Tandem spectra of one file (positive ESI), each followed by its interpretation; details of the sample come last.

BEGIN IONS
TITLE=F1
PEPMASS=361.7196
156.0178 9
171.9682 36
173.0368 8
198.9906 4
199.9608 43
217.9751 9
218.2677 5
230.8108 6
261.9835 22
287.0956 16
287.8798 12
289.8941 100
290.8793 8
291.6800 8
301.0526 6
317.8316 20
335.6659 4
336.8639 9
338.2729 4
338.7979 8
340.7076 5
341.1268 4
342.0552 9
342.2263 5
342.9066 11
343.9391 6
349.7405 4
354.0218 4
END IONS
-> Reads as inorganic or metal-containing ion. RT = 18.5 min

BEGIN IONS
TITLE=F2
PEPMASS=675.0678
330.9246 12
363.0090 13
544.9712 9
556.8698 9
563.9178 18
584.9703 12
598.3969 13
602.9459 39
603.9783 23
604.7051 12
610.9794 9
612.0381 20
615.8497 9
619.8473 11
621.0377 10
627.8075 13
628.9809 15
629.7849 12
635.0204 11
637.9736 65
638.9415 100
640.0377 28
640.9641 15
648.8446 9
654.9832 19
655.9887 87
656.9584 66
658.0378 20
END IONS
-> Reads as inorganic or metal-containing ion. RT = 3.7 min

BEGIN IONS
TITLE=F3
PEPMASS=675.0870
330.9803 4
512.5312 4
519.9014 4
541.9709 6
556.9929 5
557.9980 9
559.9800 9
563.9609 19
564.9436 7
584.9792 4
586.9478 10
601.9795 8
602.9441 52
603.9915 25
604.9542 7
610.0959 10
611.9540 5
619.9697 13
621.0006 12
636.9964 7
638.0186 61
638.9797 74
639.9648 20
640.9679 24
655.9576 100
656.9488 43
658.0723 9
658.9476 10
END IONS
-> Reads as inorganic or metal-containing ion. RT = 3.6 min

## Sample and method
Sample origin: Fungi
Acquired on: amaZon X
Preparation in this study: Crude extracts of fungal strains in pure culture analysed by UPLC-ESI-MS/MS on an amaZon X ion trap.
This injection: material: crude extract of pure fungal culture; method: UPLC-ESI-MS/MS, amaZon X; setting: root endosphere isolate
Title: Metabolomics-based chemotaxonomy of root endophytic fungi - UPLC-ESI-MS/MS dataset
